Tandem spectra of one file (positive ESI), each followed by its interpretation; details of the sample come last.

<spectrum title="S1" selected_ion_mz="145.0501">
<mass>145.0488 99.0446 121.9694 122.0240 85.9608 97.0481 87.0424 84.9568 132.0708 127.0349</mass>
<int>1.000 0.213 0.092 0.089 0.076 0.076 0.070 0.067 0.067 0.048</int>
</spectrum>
Ion formula C6H9O4+; adduct and structure open. Elutes at 3.0 min.

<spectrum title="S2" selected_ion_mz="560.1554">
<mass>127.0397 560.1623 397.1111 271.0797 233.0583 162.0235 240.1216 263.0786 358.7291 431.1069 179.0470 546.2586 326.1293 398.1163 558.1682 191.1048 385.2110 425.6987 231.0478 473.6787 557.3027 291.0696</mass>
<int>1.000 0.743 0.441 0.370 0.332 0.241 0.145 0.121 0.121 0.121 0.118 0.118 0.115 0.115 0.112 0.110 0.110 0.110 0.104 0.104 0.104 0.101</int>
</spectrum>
Small ions: 127.0397 C6H7O3+. Elutes at 3.1 min.

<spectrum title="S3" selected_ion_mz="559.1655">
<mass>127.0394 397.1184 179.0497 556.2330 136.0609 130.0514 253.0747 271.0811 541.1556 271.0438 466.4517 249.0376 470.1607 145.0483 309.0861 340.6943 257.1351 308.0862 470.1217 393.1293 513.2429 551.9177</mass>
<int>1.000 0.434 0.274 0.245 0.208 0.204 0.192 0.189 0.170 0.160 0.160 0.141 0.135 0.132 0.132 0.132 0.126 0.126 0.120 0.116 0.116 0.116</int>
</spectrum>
Ranked ion formulas (unconfirmed): C29H27N4O6S+, score 0.10. Precursor loses H2O to 541.1556. Small ions: 127.0394 C6H7O3+. Elutes at 3.1 min.

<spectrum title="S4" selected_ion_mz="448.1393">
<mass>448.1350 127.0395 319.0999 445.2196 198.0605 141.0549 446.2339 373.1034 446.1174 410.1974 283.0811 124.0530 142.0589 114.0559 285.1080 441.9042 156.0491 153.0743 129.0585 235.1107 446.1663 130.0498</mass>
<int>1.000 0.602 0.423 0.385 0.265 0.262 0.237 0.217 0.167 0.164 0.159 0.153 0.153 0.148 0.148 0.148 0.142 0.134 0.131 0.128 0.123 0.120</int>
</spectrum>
Small ions: 141.0549 C7H9O3+, 130.0498 C5H8NO3+, 127.0395 C6H7O3+, 114.0559 C5H8NO2+. Elutes at 3.2 min.

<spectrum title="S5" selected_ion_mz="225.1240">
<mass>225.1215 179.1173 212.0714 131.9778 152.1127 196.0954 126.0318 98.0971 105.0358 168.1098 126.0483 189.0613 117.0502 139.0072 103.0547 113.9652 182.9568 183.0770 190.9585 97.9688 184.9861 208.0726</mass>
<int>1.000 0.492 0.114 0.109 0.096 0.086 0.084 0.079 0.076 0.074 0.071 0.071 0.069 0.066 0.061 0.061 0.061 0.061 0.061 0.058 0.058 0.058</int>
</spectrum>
Ranked ion formulas (unconfirmed): C11H17N2O3+, score 0.53. The first would be C11H16N2O3 as [M+H]+. Assuming C11H17N2O3+: fragment formulas: 183.0770 C8H11N2O3+, 179.1173 C10H15N2O+, 103.0547 C8H7+, 98.0971 C6H12N+. Precursor loses C3H6 to 183.0770, CH2O2 to 179.1173. Elutes at 3.2 min.

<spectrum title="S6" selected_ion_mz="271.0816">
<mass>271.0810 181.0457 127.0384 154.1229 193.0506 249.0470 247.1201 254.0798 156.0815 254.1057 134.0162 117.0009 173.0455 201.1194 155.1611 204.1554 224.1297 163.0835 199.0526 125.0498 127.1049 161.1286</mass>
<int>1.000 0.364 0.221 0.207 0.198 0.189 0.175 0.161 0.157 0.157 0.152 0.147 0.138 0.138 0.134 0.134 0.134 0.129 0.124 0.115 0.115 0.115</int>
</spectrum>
Tentative composition C12H15O7+. This scan alone may not settle the call. Some main peaks are unassigned, so the spectrum may be mixed. Elutes at 3.3 min.

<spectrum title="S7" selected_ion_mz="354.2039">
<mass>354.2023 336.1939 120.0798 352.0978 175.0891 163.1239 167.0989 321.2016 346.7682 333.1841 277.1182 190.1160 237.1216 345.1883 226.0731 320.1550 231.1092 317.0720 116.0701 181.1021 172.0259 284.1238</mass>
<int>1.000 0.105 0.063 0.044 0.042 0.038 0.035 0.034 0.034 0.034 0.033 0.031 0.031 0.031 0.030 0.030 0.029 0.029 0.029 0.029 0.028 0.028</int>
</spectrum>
Precursor loses H2O to 336.1939. Small ions: 116.0701 C5H10NO2+. Elutes at 3.3 min.

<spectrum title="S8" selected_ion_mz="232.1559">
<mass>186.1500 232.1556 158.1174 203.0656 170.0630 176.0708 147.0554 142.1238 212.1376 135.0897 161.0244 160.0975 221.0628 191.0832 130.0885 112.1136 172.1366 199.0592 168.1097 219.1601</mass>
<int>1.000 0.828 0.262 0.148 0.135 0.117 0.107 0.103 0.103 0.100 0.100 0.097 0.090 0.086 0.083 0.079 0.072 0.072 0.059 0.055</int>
<ann>"C10H20NO2+ (CH2O2 lost)" "precursor" "C8H16NO2+ (C3H6O2 lost)" "" "" "" "" "C8H16NO+ (C3H6O3 lost)" "" "" "" "C7H14NO3+ (C4H8O lost)" "" "" "" "" "" "" "" ""</ann>
</spectrum>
Ion formula C11H22NO4+; adduct and structure open. Class: Carboxylic acids and derivatives. This scan alone may not settle the call. Estimated probability 0.93. Elutes at 3.3 min.

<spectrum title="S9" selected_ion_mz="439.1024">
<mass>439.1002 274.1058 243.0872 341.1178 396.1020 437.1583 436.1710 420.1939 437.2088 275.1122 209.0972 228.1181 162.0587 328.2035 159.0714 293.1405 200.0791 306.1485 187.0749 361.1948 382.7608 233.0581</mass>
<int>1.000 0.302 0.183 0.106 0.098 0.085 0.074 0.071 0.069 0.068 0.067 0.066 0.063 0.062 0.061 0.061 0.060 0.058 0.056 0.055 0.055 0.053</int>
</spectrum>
Tentative composition C17H20N4O8P+. This scan alone may not settle the call. Elutes at 3.4 min.

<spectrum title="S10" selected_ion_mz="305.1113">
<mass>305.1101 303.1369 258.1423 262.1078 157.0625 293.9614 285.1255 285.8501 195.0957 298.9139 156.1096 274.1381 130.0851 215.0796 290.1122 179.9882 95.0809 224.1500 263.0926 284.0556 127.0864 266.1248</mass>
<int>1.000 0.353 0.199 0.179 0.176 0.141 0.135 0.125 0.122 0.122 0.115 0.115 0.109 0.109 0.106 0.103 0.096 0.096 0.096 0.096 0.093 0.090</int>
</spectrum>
Not annotated. Elutes at 3.4 min.

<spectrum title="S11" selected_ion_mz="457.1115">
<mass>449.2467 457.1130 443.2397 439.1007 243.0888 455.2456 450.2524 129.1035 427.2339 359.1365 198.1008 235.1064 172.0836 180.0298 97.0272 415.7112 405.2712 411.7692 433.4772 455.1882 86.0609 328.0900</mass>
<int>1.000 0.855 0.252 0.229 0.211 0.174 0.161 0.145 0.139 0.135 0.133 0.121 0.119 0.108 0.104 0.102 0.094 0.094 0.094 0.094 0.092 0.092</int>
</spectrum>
Tentative composition C17H22N4O9P+. This scan alone may not settle the call. Elutes at 3.4 min.

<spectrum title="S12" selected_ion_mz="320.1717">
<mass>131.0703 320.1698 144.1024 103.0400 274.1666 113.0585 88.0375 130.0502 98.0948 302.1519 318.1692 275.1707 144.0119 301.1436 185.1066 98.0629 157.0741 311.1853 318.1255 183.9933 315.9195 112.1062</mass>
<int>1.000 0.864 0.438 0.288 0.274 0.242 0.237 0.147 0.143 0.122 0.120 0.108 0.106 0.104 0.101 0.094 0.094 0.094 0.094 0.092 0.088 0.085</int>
<ann>"C6H11O3+" "precursor" "C7H14NO2+" "C4H7O3+" "C13H24NO5+ (CH2O2 lost)" "" "" "C5H8NO3+" "" "" "" "" "" "" "" "" "" "" "" "" "" ""</ann>
</spectrum>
Tentative composition C14H26NO7+. This scan alone may not settle the call. Estimated probability 0.66. Elutes at 3.5 min.

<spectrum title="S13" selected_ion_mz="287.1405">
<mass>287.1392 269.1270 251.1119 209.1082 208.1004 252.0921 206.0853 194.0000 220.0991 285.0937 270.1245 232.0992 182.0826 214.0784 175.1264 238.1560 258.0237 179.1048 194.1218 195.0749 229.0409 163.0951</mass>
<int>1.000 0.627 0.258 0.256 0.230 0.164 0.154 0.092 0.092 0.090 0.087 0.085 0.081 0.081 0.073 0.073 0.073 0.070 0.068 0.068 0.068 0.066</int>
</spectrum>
Likely formula C16H18N2O3 ([M+H]+, ion C16H19N2O3+). Elutes at 3.6 min.

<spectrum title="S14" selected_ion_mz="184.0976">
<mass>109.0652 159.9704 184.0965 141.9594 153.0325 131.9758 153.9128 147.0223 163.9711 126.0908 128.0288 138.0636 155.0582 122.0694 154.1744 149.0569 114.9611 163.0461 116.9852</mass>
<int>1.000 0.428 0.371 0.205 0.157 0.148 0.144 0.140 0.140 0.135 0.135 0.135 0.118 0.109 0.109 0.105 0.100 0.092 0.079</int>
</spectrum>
Likely formula C9H13NO3 ([M+H]+, ion C9H14NO3+). Elutes at 3.6 min.

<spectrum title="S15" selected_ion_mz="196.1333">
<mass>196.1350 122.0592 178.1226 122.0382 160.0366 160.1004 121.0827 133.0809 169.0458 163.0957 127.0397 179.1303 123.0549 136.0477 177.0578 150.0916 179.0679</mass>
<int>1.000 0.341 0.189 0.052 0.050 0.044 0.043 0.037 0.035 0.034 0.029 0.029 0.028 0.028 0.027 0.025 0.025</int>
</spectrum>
Tentative composition C11H18NO2+. Elutes at 3.6 min.

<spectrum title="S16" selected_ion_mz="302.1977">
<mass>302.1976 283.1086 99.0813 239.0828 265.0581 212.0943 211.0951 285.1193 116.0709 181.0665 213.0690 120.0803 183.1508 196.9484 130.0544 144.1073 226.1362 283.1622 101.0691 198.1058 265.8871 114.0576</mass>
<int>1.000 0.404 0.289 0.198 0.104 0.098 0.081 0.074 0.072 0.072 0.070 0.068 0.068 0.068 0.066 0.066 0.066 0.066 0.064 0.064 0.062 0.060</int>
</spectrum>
Tentative composition C15H28NO5+. This scan alone may not settle the call. Elutes at 3.6 min.

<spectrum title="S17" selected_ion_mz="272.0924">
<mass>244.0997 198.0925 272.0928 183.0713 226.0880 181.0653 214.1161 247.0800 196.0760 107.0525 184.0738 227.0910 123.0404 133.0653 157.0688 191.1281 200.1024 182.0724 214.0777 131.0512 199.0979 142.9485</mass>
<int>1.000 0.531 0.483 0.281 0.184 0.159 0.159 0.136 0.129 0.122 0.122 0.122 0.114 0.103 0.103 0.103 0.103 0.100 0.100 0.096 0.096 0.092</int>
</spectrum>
Tentative composition C15H14NO4+. Elutes at 3.7 min.

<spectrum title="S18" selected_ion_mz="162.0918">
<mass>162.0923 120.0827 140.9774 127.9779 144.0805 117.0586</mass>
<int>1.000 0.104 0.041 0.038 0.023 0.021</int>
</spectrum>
Likely formula C10H11NO ([M+H]+, ion C10H12NO+). Elutes at 3.7 min.

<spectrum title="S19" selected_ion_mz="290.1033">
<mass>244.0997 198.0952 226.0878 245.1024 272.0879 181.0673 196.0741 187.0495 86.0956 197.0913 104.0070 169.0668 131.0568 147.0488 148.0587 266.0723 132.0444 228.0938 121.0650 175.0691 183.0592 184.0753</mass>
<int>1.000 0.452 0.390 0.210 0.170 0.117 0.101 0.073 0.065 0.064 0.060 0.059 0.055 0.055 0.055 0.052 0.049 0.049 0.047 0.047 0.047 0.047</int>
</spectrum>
Tentative composition C15H16NO5+. Another ion of the same compound would help confirm this. Elutes at 3.7 min.

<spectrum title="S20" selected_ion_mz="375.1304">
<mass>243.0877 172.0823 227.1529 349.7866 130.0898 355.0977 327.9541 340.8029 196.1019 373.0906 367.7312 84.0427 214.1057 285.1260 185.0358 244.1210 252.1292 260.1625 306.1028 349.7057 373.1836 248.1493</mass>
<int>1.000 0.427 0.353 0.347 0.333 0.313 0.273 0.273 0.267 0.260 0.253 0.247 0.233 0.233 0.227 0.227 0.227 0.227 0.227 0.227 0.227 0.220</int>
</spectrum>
Precursor loses C5H8O4 to 243.0877. Elutes at 3.7 min.

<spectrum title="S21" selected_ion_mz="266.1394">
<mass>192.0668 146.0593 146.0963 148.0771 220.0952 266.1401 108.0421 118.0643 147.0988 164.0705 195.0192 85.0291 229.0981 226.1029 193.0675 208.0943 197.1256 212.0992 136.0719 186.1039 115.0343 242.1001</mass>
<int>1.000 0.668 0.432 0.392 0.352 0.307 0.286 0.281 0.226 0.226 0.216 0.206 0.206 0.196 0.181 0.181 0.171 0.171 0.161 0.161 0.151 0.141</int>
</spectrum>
Ion formula C14H20NO4+; adduct and structure open. Elutes at 3.8 min.

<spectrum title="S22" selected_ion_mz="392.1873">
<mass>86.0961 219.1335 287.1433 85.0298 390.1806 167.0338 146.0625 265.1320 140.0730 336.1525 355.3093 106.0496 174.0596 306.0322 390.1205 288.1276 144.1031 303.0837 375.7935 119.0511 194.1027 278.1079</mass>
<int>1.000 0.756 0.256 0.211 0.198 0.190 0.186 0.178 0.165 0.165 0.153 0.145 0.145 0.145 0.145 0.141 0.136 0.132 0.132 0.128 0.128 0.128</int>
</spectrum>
Small ions: 106.0496 C3H8NO3+, 86.0961 C5H12N+. Possible markers: 86.0961 (leucine or isoleucine immonium). Elutes at 3.9 min.

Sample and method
Organism or sample type: Mus musculus
Instrument: maXis
Preparation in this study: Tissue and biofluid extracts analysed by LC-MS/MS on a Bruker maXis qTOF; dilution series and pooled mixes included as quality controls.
Run details: material: liver; treatment: saline, Streptococcus
Study: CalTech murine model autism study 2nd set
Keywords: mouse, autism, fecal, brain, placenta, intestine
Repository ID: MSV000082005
